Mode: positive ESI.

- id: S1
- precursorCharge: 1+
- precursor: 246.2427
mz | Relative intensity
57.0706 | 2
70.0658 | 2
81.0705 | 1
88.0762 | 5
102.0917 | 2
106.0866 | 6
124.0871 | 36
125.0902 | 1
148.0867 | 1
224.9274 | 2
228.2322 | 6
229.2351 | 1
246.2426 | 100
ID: The ion is C14H32NO2+. Retention 224 s.

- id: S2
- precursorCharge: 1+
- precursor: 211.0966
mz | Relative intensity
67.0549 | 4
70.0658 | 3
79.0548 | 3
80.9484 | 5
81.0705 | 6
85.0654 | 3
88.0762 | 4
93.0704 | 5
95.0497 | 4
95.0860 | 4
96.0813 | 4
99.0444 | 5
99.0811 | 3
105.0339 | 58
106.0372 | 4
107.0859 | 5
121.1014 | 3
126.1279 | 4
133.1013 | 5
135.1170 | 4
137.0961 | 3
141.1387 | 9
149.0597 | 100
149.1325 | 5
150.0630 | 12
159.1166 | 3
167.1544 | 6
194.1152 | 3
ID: Likely 2-(2-Hydroxyethoxy)ethyl benzoate, O=C(OCCOCCO)c1ccccc1 (C11H14O4, [M+H]+). Likely class: Benzene and substituted derivatives. Confidence 0.71. Retention 227 s.
Annotated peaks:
67.0549 = C5H7+
81.0705 = C6H9+
93.0704 = C7H9+
99.0444 = C5H7O2+
105.0339 = C7H5O+ benzoyl
107.0859 = C8H11+
133.1013 = C10H13+ loss of CH2O4
149.0597 = C9H9O2+ (*CCOC(=O)c1ccccc1)
Chance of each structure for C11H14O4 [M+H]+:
71% 2-(2-Hydroxyethoxy)ethyl benzoate, O=C(OCCOCCO)c1ccccc1
29% other

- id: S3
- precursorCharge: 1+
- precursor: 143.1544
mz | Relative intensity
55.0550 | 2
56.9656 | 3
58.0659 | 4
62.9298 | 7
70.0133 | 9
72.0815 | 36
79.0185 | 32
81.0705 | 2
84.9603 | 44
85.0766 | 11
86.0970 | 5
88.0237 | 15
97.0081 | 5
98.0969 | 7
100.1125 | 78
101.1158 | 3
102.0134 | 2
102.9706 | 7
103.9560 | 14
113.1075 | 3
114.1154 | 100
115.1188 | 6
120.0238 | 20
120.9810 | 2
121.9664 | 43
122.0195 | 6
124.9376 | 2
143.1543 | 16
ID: Ion C8H19N2+, likely [M+H]+ of C8H18N2; structure open. Confidence 0.73. Retention 226 s.
Annotated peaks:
58.0659 = C3H8N+ loss of C5H11N
72.0815 = C4H10N+ loss of C4H9N
85.0766 = C4H9N2+ loss of C4H10
86.0970 = C5H12N+ loss of C3H7N
98.0969 = C6H12N+ loss of C2H7N
100.1125 = C6H14N+ loss of C2H5N
143.1543 = C8H19N2+ (precursor)

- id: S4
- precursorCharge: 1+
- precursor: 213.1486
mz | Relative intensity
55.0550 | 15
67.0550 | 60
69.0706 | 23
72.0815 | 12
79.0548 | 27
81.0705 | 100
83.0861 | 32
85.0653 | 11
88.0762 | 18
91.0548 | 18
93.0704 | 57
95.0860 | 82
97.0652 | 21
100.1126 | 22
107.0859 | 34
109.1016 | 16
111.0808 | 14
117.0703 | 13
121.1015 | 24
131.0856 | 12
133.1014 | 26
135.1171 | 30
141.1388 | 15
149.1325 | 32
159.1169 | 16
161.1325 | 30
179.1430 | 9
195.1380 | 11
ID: Ion C12H21O3+, likely [M+H]+ of C12H20O3; structure open. Confidence 0.81. Retention 232 s.
Annotated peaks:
55.0550 = C4H7+
67.0550 = C5H7+
69.0706 = C5H9+
79.0548 = C6H7+
81.0705 = C6H9+
83.0861 = C6H11+
85.0653 = C5H9O+
91.0548 = C7H7+
93.0704 = C7H9+
95.0860 = C7H11+
97.0652 = C6H9O+
107.0859 = C8H11+
109.1016 = C8H13+
111.0808 = C7H11O+
117.0703 = C9H9+ loss of C3H12O3
121.1015 = C9H13+ loss of C3H8O3
131.0856 = C10H11+ loss of C2H10O3
133.1014 = C10H13+ loss of C2H8O3
135.1171 = C10H15+ loss of C2H6O3
149.1325 = C11H17+ loss of CH2O2 + H2O
159.1169 = C12H15+ loss of 3 H2O
195.1380 = C12H19O2+ loss of H2O

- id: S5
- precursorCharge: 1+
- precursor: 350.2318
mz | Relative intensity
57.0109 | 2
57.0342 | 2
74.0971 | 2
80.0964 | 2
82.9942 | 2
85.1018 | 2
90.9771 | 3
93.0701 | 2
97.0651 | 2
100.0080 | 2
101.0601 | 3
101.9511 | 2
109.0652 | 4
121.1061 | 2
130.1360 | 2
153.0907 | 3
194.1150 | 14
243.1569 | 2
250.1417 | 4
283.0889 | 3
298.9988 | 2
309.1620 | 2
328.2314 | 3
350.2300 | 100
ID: Low-mass fragments fit 109.0652 C7H9O+, 101.0601 C5H9O2+, 97.0651 C6H9O+, 93.0701 C7H9+, 85.1018 C6H13+. Formula: undetermined. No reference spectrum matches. Retention 223 s.

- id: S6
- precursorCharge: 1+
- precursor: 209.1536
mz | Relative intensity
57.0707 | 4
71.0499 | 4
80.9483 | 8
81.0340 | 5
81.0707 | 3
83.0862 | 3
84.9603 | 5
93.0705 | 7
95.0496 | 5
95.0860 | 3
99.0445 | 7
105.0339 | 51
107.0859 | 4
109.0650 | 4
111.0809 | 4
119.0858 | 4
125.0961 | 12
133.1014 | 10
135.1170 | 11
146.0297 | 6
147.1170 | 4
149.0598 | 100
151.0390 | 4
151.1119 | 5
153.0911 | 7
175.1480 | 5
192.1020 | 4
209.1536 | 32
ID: Tentative composition C13H21O2+. Retention 225 s.

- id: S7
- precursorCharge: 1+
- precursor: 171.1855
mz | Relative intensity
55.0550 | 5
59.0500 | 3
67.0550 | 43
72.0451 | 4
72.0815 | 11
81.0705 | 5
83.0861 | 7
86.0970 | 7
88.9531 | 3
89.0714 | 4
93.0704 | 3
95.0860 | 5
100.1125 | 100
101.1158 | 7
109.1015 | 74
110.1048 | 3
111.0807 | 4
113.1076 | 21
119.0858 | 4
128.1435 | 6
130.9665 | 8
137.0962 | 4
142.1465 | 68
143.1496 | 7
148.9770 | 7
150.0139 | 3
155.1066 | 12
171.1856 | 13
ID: Ion C10H23N2+, likely [M+H]+ of C10H22N2; structure open. Confidence 0.84. Retention 231 s.
Annotated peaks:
55.0550 = C4H7+
67.0550 = C5H7+
72.0815 = C4H10N+ loss of C6H13N
81.0705 = C6H9+ loss of C4H14N2
83.0861 = C6H11+ loss of C4H12N2
86.0970 = C5H12N+ loss of C5H11N
100.1125 = C6H14N+ loss of C4H9N
113.1076 = C6H13N2+ loss of C4H10
128.1435 = C8H18N+ loss of C2H5N
171.1856 = C10H23N2+ (precursor)

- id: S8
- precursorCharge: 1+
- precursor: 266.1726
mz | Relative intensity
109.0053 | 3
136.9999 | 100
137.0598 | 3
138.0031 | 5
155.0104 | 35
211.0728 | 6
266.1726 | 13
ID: The ion is C13H25NNaO3+. This ion alone may not settle the call. Retention 230 s.

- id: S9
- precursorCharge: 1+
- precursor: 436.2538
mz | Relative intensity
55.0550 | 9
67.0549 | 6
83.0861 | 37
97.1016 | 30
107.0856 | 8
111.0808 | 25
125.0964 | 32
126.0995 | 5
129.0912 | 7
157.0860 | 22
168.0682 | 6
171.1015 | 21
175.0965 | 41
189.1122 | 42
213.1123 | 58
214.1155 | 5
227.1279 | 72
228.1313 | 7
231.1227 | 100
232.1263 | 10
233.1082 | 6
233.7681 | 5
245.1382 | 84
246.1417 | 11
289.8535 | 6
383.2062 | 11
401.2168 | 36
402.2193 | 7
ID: Tentative composition C20H38NO9+. Retention 229 s.
Annotated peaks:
55.0550 = C4H7+
67.0549 = C5H7+
83.0861 = C6H11+
97.1016 = C7H13+
107.0856 = C8H11+
111.0808 = C7H11O+
125.0964 = C8H13O+
129.0912 = C7H13O2+
157.0860 = C8H13O3+
171.1015 = C9H15O3+
175.0965 = C8H15O4+
189.1122 = C9H17O4+
213.1123 = C11H17O4+
227.1279 = C12H19O4+
231.1227 = C11H19O5+
245.1382 = C12H21O5+
383.2062 = C20H31O7+ loss of 2 H2O + NH3
401.2168 = C20H33O8+ loss of H2O + NH3

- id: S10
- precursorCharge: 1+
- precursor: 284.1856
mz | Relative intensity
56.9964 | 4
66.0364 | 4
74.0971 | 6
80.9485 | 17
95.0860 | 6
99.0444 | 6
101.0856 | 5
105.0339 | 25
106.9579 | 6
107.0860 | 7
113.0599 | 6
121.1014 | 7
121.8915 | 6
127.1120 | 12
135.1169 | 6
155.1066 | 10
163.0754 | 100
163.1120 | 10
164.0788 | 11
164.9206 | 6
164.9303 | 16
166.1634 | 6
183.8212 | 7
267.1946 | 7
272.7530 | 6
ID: Ion C15H26NO4+, likely [M+NH4]+ of C15H22O4; structure open. Some main peaks are unassigned, so the spectrum may be mixed. Retention 224 s.

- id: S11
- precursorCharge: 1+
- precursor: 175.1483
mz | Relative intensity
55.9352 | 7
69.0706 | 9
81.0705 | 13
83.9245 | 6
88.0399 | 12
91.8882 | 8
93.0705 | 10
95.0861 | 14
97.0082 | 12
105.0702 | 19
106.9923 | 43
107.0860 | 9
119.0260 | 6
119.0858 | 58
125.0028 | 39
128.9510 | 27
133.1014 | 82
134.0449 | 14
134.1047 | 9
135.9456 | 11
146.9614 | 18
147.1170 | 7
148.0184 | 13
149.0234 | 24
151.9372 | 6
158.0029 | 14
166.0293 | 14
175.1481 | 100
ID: The ion is C13H19+. A better scan would help confirm this. Retention 222 s.

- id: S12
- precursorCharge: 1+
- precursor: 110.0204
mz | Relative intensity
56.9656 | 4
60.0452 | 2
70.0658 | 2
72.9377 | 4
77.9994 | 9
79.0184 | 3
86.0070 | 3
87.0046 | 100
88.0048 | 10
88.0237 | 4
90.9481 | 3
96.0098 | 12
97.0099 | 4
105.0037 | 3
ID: Probably not a sample metabolite as such: magnesium adduct ion, MgC2H4N3O+. A better scan would help confirm this. Confidence 0.89. Retention 221 s.

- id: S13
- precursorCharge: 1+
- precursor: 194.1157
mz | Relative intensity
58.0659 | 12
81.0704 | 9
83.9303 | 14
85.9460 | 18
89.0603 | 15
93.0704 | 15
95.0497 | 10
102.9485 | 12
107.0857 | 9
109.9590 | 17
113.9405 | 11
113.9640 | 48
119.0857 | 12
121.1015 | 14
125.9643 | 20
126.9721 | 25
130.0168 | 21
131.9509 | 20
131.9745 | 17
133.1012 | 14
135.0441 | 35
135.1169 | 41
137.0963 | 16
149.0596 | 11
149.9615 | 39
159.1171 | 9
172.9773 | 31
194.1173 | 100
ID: Reads as inorganic or metal-containing ion. A better scan would help confirm this. Confidence 0.78. Retention 225 s.

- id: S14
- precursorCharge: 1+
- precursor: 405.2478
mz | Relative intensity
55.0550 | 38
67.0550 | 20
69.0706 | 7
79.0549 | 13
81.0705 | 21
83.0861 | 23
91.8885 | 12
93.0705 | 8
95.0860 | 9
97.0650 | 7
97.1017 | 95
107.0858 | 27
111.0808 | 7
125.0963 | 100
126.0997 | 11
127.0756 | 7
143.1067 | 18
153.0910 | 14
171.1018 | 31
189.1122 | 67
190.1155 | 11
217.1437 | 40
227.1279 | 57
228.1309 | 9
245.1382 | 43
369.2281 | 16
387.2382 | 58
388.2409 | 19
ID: Tentative composition C20H37O8+. Retention 233 s.
Annotated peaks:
55.0550 = C4H7+
67.0550 = C5H7+
69.0706 = C5H9+
79.0549 = C6H7+
81.0705 = C6H9+
83.0861 = C6H11+
93.0705 = C7H9+
95.0860 = C7H11+
97.0650 = C6H9O+
97.1017 = C7H13+
107.0858 = C8H11+
111.0808 = C7H11O+
125.0963 = C8H13O+
127.0756 = C7H11O2+
143.1067 = C8H15O2+
153.0910 = C9H13O2+
171.1018 = C9H15O3+
189.1122 = C9H17O4+
217.1437 = C11H21O4+
227.1279 = C12H19O4+
245.1382 = C12H21O5+
369.2281 = C20H33O6+ loss of 2 H2O
387.2382 = C20H35O7+ loss of H2O

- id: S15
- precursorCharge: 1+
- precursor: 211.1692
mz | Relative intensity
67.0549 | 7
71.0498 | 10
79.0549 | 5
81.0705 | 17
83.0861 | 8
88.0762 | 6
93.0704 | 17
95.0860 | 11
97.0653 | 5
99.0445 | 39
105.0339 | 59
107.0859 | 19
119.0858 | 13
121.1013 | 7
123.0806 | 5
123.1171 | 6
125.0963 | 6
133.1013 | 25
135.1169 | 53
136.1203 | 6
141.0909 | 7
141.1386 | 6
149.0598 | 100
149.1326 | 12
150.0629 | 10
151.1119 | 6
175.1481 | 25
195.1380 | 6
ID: Ion C13H23O2+, likely [M+H]+ of C13H22O2; structure open. Confidence 0.97. Retention 222 s.
Annotated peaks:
67.0549 = C5H7+
71.0498 = C4H7O+
79.0549 = C6H7+
81.0705 = C6H9+
83.0861 = C6H11+
93.0704 = C7H9+
95.0860 = C7H11+
97.0653 = C6H9O+
99.0445 = C5H7O2+
107.0859 = C8H11+
121.1013 = C9H13+ loss of C4H10O2
123.0806 = C8H11O+ loss of C5H12O
123.1171 = C9H15+ loss of C4H8O2
125.0963 = C8H13O+ loss of C5H10O
133.1013 = C10H13+ loss of C3H10O2
135.1169 = C10H15+ loss of C3H8O2
141.0909 = C8H13O2+ loss of C5H10
149.1326 = C11H17+ loss of C2H6O2
151.1119 = C10H15O+ loss of C3H8O
175.1481 = C13H19+ loss of 2 H2O
195.1380 = C12H19O2+ loss of CH4

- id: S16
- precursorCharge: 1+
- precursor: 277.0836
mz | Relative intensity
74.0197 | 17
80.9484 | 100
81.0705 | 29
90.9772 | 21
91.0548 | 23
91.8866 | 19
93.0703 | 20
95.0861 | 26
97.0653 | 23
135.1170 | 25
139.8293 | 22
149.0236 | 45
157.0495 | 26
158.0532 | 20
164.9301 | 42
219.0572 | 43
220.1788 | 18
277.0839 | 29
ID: Tentative composition C13H18KO4+. This ion alone may not settle the call. Some main peaks are unassigned, so the spectrum may be mixed. Retention 230 s.

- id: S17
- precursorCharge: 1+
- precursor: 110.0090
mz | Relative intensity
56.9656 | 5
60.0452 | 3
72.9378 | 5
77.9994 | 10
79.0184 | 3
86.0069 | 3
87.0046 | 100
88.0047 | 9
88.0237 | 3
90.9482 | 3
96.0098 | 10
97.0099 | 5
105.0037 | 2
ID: Probably not a sample metabolite as such: magnesium adduct ion, MgC3H4NO2+. Confidence 0.94. Retention 225 s.

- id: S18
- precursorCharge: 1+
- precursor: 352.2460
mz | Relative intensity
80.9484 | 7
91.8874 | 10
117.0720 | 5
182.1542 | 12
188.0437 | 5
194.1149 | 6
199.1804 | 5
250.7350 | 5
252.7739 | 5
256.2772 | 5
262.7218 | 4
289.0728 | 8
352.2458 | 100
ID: Tentative composition C18H35NNaO4+. This ion alone may not settle the call. Retention 222 s.

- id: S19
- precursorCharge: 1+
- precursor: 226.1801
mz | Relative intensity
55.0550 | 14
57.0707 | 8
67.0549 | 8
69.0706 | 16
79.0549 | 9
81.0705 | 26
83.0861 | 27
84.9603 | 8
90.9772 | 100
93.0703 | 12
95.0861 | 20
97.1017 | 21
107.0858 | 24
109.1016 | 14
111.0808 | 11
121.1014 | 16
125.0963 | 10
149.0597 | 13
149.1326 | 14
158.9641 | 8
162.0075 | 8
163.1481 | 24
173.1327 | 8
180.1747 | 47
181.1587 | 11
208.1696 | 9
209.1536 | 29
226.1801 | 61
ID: Tentative composition C13H24NO2+. Confidence 0.88. Retention 229 s.
Annotated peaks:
55.0550 = C4H7+
57.0707 = C4H9+
67.0549 = C5H7+
69.0706 = C5H9+
79.0549 = C6H7+
81.0705 = C6H9+
83.0861 = C6H11+
93.0703 = C7H9+
95.0861 = C7H11+
97.1017 = C7H13+
107.0858 = C8H11+
109.1016 = C8H13+
111.0808 = C7H11O+
121.1014 = C9H13+
125.0963 = C8H13O+
149.1326 = C11H17+ loss of C2H7NO2
163.1481 = C12H19+ loss of CH5NO2
173.1327 = C13H17+ loss of 2 H2O + NH3
180.1747 = C12H22N+ loss of CH2O2
181.1587 = C12H21O+ loss of CH3NO
208.1696 = C13H22NO+ loss of H2O
209.1536 = C13H21O2+ loss of NH3
226.1801 = C13H24NO2+ (precursor)

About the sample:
Organism: Homo sapiens
Mass spectrometer: Q Exactive
Study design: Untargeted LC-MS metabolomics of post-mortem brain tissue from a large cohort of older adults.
Sample: material: brain tissue
Dataset: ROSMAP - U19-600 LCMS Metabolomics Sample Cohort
